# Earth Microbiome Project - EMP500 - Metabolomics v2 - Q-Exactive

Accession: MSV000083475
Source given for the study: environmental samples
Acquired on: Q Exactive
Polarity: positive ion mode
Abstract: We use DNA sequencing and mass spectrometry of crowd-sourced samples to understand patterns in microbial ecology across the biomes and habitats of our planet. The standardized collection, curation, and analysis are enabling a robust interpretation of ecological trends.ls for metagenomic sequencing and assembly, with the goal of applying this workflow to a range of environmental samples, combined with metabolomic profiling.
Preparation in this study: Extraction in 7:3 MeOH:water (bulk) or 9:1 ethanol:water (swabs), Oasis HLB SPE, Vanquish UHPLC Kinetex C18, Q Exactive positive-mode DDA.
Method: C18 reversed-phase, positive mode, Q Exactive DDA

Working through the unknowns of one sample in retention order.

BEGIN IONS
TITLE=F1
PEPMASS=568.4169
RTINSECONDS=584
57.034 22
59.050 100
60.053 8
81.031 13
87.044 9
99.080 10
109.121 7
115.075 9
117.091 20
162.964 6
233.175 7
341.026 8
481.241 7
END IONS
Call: Fragments with one fitting formula: 117.091 C6H13O2+, 115.075 C6H11O2+, 99.080 C6H11O+, 87.044 C4H7O2+, 59.050 C3H7O+, 57.034 C3H5O+. Formula candidates: C30H59NNaO7+ 0.16.

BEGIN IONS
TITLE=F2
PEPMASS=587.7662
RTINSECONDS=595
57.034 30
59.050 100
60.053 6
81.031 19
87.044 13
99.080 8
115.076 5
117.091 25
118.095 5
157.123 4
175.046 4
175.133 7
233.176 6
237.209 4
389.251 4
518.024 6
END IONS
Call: Fragments with one fitting formula: 117.091 C6H13O2+, 99.080 C6H11O+, 87.044 C4H7O2+, 59.050 C3H7O+, 57.034 C3H5O+.

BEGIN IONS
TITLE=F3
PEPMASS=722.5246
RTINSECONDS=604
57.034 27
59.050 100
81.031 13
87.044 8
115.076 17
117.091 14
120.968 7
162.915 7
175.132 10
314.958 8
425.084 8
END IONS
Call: Fragments with one fitting formula: 117.091 C6H13O2+, 115.076 C6H11O2+, 87.044 C4H7O2+, 59.050 C3H7O+, 57.034 C3H5O+.

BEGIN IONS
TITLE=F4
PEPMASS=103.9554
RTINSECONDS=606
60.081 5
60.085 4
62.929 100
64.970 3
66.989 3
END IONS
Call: Reads as inorganic or metal-containing ion.

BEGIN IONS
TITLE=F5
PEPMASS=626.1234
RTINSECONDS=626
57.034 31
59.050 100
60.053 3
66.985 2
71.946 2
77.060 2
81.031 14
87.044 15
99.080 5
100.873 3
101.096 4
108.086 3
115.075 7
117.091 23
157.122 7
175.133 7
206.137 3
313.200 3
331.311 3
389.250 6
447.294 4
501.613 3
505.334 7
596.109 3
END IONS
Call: Fragments with one fitting formula: 157.122 C9H17O2+, 117.091 C6H13O2+, 115.075 C6H11O2+, 99.080 C6H11O+, 87.044 C4H7O2+, 59.050 C3H7O+, 57.034 C3H5O+. Formula candidates: C24H30NNaO15P+ 0.19.

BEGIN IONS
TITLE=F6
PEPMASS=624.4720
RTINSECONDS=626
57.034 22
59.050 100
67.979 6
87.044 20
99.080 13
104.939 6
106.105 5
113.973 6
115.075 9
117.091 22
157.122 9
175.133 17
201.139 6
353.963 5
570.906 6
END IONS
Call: Fragments with one fitting formula: 157.122 C9H17O2+, 117.091 C6H13O2+, 115.075 C6H11O2+, 99.080 C6H11O+, 87.044 C4H7O2+, 59.050 C3H7O+, 57.034 C3H5O+. Formula candidates: C38H62N3O4+ 0.09.

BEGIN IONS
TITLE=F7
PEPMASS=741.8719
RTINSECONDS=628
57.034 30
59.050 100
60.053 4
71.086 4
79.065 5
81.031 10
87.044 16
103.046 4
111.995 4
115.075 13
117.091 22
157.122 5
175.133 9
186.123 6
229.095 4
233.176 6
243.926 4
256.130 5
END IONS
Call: Fragments with one fitting formula: 117.091 C6H13O2+, 115.075 C6H11O2+, 87.044 C4H7O2+, 59.050 C3H7O+, 57.034 C3H5O+.

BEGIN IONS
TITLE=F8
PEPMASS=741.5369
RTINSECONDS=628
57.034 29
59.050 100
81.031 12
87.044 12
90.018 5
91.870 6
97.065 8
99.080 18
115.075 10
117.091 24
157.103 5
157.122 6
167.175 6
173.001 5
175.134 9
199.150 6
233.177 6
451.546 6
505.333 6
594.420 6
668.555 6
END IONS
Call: Fragments with one fitting formula: 157.122 C9H17O2+, 117.091 C6H13O2+, 115.075 C6H11O2+, 99.080 C6H11O+, 97.065 C6H9O+, 87.044 C4H7O2+, 59.050 C3H7O+.

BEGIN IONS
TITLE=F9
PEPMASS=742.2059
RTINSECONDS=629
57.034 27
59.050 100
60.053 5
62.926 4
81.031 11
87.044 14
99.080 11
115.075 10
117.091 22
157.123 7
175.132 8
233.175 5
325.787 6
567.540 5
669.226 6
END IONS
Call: Fragments with one fitting formula: 157.123 C9H17O2+, 117.091 C6H13O2+, 115.075 C6H11O2+, 99.080 C6H11O+, 87.044 C4H7O2+, 59.050 C3H7O+.

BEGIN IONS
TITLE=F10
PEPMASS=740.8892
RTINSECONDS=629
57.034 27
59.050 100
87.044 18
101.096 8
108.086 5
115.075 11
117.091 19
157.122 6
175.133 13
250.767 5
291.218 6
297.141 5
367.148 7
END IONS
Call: Fragments with one fitting formula: 157.122 C9H17O2+, 117.091 C6H13O2+, 115.075 C6H11O2+, 101.096 C6H13O+, 87.044 C4H7O2+, 59.050 C3H7O+, 57.034 C3H5O+.

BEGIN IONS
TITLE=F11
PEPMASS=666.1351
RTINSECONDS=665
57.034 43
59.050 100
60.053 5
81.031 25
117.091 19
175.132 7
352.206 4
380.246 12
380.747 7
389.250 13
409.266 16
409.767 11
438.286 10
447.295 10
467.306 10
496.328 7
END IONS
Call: Fragments with one fitting formula: 117.091 C6H13O2+, 59.050 C3H7O+.

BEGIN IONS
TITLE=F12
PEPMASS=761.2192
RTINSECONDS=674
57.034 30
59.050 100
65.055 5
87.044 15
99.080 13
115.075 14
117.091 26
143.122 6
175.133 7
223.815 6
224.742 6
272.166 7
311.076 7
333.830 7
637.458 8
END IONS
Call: Fragments with one fitting formula: 117.091 C6H13O2+, 115.075 C6H11O2+, 99.080 C6H11O+, 87.044 C4H7O2+, 59.050 C3H7O+, 57.034 C3H5O+.

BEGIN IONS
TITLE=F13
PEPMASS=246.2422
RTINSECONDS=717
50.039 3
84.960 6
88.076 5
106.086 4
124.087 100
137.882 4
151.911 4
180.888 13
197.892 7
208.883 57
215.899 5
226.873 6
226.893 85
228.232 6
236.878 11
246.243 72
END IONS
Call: Tentative composition C14H32NO2+.
